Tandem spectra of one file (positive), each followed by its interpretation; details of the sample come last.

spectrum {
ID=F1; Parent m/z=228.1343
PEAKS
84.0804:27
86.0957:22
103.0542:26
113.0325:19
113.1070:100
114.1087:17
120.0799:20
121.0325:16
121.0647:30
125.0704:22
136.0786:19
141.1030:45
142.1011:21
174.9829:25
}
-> C10H18N3O3+; most likely C10H17N3O3 as [M+H]+. No structure assigned. This scan alone may not settle the call. Estimated probability 0.91. RT 0.8 min.
Chance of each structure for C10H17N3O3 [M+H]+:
- CC(C)CC1NC(=O)C(CC(N)=O)NC1=O: 0.12
- Cordycedipeptide A, CCC(C)C1NC(=O)C(CC(N)=O)NC1=O: 0.12
- other: 0.76

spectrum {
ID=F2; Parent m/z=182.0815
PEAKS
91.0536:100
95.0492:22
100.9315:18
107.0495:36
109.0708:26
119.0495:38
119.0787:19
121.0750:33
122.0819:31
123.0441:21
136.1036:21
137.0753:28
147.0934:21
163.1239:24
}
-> Ion formula C9H12NO3+; adduct and structure open. Much of the strong signal is not assigned to this ion. RT 0.8 min.

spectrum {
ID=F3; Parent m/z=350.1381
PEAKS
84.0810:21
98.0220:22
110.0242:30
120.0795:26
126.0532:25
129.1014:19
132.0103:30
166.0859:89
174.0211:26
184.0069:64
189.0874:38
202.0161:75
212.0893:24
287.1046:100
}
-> Best ion formula, uncertain: C13H24N3O6S+. This scan alone may not settle the call. Estimated probability 0.65. RT 0.8 min.

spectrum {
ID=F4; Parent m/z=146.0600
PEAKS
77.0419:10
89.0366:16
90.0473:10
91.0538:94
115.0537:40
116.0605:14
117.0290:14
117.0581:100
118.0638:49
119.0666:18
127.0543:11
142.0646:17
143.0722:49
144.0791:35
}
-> Ion formula C9H8NO+; adduct and structure open. This scan alone may not settle the call. RT 0.9 min.

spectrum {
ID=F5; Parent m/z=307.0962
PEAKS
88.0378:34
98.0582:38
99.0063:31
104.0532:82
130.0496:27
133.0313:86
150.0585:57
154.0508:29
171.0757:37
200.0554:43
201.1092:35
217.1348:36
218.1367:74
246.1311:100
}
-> Best ion formula, uncertain: C11H19N2O6S+. This scan alone may not settle the call. RT 0.9 min.

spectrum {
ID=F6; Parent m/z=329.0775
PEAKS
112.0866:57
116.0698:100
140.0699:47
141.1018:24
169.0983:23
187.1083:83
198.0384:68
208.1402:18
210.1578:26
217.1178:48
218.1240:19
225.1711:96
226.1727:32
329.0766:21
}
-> Small ions: 116.0698 C5H10NO2+, 112.0866 C5H10N3+. RT 0.9 min.

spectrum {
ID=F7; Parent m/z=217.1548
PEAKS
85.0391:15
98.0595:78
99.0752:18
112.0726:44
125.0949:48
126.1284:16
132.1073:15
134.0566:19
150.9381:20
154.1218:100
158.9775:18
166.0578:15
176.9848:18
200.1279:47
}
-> Best ion formula, uncertain: C10H21N2O3+. Much of the strong signal is not assigned to this ion. RT 1.1 min.

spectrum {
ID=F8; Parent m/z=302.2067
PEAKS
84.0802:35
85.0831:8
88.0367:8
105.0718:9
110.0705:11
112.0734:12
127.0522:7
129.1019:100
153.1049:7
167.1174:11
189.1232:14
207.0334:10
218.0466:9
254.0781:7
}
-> C14H28N3O4+; most likely C14H27N3O4 as [M+H]+. No structure assigned. This scan alone may not settle the call. Estimated probability 0.74. RT 1.1 min.
Chance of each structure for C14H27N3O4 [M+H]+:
- CC(=O)NC(CC(C)C)C(=O)NC(CCCCN)C(=O)O: 0.14
- other: 0.86

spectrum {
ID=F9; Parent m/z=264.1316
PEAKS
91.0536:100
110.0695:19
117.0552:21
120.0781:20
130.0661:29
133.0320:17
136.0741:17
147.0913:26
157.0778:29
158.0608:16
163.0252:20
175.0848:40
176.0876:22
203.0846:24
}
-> Small ions: 117.0552 C5H9O3+, 91.0536 C7H7+. Commonly read as 91.0536 (benzyl or tropylium), though other structures fit. RT 1.2 min.

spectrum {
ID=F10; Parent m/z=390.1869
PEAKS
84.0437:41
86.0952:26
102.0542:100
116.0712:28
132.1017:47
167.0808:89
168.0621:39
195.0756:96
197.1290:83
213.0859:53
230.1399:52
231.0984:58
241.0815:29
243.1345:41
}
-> Best ion formula, uncertain: C16H28N3O8+. Estimated probability 0.58. RT 1.2 min.
Chance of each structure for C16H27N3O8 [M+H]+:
- Glu-Glu-Leu, CC(C)CC(NC(=O)C(CCC(=O)O)NC(=O)C(N)CCC(=O)O)C(=O)O: 0.21
- Glu-Glu-Ile, CCC(C)C(NC(=O)C(CCC(=O)O)NC(=O)C(N)CCC(=O)O)C(=O)O: 0.15
- other: 0.64

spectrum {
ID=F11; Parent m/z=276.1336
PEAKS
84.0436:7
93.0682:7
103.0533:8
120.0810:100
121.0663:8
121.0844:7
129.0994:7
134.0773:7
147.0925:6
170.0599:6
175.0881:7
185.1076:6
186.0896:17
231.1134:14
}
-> Best ion formula, uncertain: C14H18N3O3+. Estimated probability 0.60. RT 1.2 min.

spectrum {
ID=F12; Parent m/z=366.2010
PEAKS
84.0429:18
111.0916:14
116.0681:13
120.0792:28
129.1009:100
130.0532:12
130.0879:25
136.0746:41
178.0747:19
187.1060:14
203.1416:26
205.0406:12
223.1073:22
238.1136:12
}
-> Best ion formula, uncertain: C18H28N3O5+. This spectrum alone may not be enough to confirm it. RT 1.2 min.

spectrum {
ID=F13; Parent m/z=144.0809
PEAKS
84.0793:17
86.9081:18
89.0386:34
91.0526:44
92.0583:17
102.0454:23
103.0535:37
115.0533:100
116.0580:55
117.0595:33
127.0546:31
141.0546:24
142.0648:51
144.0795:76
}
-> Ion formula C10H10N+; adduct and structure open. This scan alone may not settle the call. RT 1.2 min.

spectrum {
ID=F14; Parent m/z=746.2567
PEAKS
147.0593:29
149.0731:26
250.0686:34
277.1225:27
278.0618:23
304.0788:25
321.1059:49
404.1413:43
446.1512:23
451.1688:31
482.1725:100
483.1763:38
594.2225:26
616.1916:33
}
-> Not annotated. RT 1.3 min.

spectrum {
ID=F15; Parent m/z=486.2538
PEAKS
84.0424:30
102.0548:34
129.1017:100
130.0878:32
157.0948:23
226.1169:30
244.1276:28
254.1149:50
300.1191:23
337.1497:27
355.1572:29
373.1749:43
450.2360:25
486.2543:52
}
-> Small ions: 102.0548 C4H8NO2+. RT 1.3 min.

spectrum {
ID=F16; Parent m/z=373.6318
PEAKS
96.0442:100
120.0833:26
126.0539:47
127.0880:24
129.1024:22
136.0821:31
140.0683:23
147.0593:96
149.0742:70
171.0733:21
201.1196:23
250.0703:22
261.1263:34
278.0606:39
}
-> Small ions: 129.1024 C6H13N2O+. RT 1.3 min.

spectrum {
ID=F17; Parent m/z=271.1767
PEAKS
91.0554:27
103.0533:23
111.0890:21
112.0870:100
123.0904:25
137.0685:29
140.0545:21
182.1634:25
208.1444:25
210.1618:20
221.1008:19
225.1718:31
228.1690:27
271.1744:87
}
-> Best ion formula, uncertain: C12H23N4O3+. RT 1.3 min.

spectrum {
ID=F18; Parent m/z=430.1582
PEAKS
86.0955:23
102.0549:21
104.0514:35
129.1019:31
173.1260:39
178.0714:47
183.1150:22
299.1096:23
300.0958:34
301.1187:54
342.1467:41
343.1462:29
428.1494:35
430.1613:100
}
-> Small ions: 102.0549 C4H8NO2+, 86.0955 C5H12N+. Commonly read as 86.0955 (leucine or isoleucine immonium), though other structures fit. RT 1.3 min.

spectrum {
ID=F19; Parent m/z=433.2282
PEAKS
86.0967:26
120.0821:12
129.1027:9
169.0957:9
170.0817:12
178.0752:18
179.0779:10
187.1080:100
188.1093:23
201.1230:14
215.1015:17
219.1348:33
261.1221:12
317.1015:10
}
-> Best ion formula, uncertain: C18H33N4O8+. This spectrum alone may not be enough to confirm it. Estimated probability 0.56. RT 1.5 min.

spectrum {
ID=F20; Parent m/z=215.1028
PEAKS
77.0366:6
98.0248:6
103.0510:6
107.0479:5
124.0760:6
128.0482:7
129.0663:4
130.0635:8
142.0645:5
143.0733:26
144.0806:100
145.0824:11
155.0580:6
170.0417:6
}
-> Small ions: 124.0760 C7H10NO+. RT 1.5 min.

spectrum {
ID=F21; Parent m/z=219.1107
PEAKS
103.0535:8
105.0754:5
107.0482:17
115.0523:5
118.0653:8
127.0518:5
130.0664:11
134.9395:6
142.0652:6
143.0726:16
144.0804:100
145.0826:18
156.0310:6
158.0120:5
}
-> Small ions: 144.0804 C10H10N+, 103.0535 C8H7+. RT 1.6 min.

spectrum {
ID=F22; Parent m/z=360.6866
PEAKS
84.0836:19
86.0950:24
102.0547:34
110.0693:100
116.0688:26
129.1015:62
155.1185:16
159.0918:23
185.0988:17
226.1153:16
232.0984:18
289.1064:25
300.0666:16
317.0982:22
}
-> Small ions: 155.1185 C8H15N2O+, 102.0547 C4H8NO2+. RT 1.7 min.

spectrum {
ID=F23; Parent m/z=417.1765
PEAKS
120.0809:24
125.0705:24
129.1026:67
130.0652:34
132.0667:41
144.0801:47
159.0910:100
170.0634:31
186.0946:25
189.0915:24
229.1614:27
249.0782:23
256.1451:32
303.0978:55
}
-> Ranked ion formulas (unconfirmed): C20H25N4O6+ (score 0.22, explains 85%). Small ions: 159.0910 C10H11N2+, 144.0801 C10H10N+, 130.0652 C9H8N+, 129.1026 C6H13N2O+, 120.0809 C8H10N+. Commonly read as 159.0910 (tryptophan immonium), 130.0652 (indole methylene), 120.0809 (phenylalanine immonium), though other structures fit. RT 1.8 min.

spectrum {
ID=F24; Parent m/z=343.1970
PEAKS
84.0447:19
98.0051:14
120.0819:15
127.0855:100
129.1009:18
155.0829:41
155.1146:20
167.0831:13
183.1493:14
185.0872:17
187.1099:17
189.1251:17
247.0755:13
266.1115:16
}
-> Best ion formula, uncertain: C15H27N4O5+. This scan alone may not settle the call. RT 2.1 min.

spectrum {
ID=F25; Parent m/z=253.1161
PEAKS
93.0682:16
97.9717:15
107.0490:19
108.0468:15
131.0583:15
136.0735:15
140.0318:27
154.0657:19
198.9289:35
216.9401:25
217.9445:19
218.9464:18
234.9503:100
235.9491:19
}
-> Not annotated. RT 2.2 min.

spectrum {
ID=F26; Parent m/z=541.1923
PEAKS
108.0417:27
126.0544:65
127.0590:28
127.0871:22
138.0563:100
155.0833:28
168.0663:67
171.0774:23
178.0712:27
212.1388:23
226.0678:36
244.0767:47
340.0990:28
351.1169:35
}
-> Small ions: 168.0663 C8H10NO3+, 127.0871 C6H11N2O+. RT 2.2 min.

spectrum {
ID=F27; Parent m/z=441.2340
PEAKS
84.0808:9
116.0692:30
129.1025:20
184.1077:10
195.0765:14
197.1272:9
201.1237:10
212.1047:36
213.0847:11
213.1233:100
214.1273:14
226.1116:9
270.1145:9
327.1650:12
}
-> Small ions: 129.1025 C6H13N2O+, 84.0808 C5H10N+. RT 2.2 min.

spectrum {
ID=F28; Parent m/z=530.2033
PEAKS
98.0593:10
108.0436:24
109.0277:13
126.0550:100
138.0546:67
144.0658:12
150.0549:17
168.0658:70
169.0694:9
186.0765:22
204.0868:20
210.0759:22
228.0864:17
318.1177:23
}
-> Small ions: 168.0658 C8H10NO3+, 144.0658 C6H10NO3+, 126.0550 C6H8NO2+. RT 2.3 min.

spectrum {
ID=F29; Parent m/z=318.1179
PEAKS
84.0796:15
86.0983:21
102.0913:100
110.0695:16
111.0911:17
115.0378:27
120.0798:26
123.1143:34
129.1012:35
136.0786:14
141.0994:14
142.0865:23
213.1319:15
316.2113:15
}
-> Precursor loses C6H8O6 to 142.0865, C8H13NO5 to 115.0378. Small ions: 142.0865 C7H12NO2+, 120.0798 C8H10N+, 111.0911 C6H11N2+. Commonly read as 120.0798 (phenylalanine immonium), though other structures fit. RT 2.3 min.

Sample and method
Listed for the study as a whole: Staphylococcus aureus, Staphylococcus haemolyticus, Acinetobacter pittii, Pantoea conspicua
MS platform: maXis
Material: bacterial isolate extract
Extract: 50% methanol
Method: C18 reversed phase, positive mode, maXis Impact
Data set: Metabolome vs Metagenome Project
Tags: Bacteria, ISS
